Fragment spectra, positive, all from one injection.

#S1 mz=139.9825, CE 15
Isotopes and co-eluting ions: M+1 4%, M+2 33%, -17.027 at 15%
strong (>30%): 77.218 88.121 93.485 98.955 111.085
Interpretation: Likely inorganic or metal-containing ion. A better scan would help confirm this. Estimated probability 0.78. RT 14.7 min.

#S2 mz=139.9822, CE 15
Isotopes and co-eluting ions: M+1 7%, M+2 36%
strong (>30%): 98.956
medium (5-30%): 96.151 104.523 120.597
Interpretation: Likely inorganic or metal-containing ion. A better scan would help confirm this. Estimated probability 0.78. RT 13.8 min.

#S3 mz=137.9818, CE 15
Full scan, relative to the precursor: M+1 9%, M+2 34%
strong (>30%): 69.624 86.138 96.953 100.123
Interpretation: Likely inorganic or metal-containing ion. A better scan would help confirm this. Estimated probability 0.78. RT 14.9 min.

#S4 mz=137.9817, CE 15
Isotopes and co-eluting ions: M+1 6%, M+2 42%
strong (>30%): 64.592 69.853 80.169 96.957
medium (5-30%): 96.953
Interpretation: Likely inorganic or metal-containing ion. A better scan would help confirm this. Estimated probability 0.78. RT 14.9 min.

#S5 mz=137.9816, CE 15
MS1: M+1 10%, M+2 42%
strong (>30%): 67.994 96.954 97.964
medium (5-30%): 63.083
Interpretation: Likely inorganic or metal-containing ion. A better scan would help confirm this. Estimated probability 0.78. RT 14.9 min.

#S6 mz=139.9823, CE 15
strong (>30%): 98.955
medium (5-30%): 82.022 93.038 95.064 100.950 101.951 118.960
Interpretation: Likely inorganic or metal-containing ion. Estimated probability 0.80. RT 13.7 min.

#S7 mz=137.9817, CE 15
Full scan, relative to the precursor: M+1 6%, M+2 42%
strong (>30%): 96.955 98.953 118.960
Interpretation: Likely inorganic or metal-containing ion. Estimated probability 0.80. RT 15.0 min.

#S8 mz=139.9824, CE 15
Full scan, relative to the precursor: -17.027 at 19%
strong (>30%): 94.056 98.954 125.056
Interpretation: Likely inorganic or metal-containing ion. A better scan would help confirm this. Estimated probability 0.78. RT 14.7 min.

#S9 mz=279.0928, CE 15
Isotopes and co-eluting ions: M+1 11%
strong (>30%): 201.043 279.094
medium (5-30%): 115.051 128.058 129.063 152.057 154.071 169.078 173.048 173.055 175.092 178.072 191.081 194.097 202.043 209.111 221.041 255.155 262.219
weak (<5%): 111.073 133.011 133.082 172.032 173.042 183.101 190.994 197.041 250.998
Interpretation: Tentatively Triphenylphosphine oxide, O=P(c1ccccc1)(c1ccccc1)c1ccccc1 (C18H15OP, [M+H]+). Likely class: Benzene and substituted derivatives. Estimated probability 0.62. RT 14.5 min.
Possible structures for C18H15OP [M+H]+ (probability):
Triphenylphosphine oxide, O=P(c1ccccc1)(c1ccccc1)c1ccccc1 (0.62)
something else (0.38)
Assigned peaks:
201.043: C12H10OP+
279.094: C18H16OP+ (precursor)

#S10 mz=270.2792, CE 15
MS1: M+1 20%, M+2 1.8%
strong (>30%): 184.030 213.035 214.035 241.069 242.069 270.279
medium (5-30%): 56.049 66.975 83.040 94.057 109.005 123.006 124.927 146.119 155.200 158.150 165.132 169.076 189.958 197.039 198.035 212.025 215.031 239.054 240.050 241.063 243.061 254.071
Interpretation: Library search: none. No confident formula. RT 13.7 min.

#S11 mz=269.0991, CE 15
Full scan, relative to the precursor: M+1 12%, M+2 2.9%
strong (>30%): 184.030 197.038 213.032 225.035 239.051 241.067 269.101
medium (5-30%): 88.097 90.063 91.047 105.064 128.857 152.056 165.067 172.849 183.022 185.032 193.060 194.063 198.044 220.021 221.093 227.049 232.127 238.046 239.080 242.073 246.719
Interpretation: Best ion formula, uncertain: C17H17OS+. Much of the strong signal is not assigned to this ion. RT 14.3 min.

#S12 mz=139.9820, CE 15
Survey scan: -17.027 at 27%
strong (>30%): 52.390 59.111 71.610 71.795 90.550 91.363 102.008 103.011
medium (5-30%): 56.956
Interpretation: Likely inorganic or metal-containing ion. A better scan would help confirm this. Estimated probability 0.78. RT 14.8 min.

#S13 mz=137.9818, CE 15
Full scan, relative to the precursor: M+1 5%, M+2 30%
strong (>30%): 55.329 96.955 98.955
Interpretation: Likely inorganic or metal-containing ion. A better scan would help confirm this. Estimated probability 0.78. RT 15.0 min.

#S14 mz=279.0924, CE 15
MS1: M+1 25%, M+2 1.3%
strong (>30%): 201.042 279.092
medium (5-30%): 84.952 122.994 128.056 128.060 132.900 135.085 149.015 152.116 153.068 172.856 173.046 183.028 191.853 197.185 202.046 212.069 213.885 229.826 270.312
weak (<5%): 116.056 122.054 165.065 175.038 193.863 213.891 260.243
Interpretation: Composition C18H16OP+; not identified further. Much of the strong signal is not assigned to this ion. RT 14.9 min.

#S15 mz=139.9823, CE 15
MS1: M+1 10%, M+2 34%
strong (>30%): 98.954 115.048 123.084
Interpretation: Likely inorganic or metal-containing ion. A better scan would help confirm this. Estimated probability 0.78. RT 13.8 min.

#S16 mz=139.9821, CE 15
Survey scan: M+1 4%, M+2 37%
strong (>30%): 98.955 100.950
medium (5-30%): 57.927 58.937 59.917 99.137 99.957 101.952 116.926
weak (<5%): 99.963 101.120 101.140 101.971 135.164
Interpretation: Likely inorganic or metal-containing ion. A better scan would help confirm this. Estimated probability 0.78. RT 14.6 min.

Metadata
Acquired on: Waters SYNAPT G2-S
